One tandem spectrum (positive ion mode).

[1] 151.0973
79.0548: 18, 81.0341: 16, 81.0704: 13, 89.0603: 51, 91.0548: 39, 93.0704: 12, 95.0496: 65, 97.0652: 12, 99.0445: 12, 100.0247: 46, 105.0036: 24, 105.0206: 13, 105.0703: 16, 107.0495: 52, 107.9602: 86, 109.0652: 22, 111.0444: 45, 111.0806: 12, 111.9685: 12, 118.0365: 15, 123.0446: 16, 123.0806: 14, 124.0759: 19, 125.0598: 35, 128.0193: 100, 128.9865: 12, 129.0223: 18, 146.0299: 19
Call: Tentative composition C6H15O4+. This spectrum alone may not be enough to confirm it. Much of the strong signal is not assigned to this ion. RT 0.5 min.

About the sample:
Organism or sample type: Homo sapiens
Instrument: Q Exactive
Preparation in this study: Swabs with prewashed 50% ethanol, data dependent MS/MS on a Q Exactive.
Material: skin or object surface swab
Extract: 50% ethanol swab
Data set: MS Group 4 Person 4.1 through 4.4
